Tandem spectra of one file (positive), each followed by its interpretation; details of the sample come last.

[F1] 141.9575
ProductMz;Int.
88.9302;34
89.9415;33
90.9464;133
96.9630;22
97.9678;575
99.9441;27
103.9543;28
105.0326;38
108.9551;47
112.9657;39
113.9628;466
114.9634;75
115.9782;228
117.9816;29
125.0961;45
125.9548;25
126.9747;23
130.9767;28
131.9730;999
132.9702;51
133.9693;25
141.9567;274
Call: Likely inorganic or metal-containing ion. Estimated probability 0.80. RT 601 s.

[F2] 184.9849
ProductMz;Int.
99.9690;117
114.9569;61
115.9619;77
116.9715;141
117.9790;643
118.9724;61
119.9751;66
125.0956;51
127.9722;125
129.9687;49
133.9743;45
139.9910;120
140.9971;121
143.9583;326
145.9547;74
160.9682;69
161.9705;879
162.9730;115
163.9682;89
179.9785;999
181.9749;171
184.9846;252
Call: Likely inorganic or metal-containing ion. Estimated probability 0.80. RT 597 s.

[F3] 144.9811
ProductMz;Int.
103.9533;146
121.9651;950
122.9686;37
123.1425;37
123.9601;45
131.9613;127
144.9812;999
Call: Likely inorganic or metal-containing ion. Estimated probability 0.80. RT 594 s.

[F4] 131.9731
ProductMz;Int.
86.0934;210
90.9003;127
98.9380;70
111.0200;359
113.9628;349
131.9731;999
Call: Likely inorganic or metal-containing ion. This scan alone may not settle the call. Estimated probability 0.66. RT 599 s.

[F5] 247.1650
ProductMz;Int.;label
124.0860;999;C6H10N3+
125.0840;139;
165.1078;55;
187.1198;69;
189.1115;27;
199.0100;67;
206.1351;67;
207.1412;44;
247.1621;280;
Call: Ion formula probably C12H19N6+. This scan alone may not settle the call. Estimated probability 0.88. RT 594 s.

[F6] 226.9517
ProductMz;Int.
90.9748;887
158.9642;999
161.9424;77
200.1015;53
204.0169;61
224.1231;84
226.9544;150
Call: Likely salt cluster ion: C3HO4F3Na3+. This scan alone may not settle the call. Estimated probability 0.95. RT 595 s.

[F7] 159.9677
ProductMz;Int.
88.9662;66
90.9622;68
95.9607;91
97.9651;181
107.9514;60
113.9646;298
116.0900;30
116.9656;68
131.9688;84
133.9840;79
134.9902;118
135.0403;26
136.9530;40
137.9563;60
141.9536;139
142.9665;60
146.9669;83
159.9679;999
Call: Likely inorganic or metal-containing ion. This scan alone may not settle the call. Estimated probability 0.70. RT 599 s.

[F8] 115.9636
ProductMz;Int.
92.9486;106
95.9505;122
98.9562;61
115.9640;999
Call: Likely inorganic or metal-containing ion. Estimated probability 0.80. RT 597 s.

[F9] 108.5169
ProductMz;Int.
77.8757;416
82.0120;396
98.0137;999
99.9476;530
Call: Likely inorganic or metal-containing ion. This scan alone may not settle the call. Estimated probability 0.77. RT 598 s.

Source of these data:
Source: Homo sapiens
Acquired on: maXis
Preparation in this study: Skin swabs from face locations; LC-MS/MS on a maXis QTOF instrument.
Time: day 1, 4 hours after first use
Material: facial skin swab
Treatment: Colgate facial cleanser
Title: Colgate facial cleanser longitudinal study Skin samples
Tags: Facial cleanser, skin, temporal
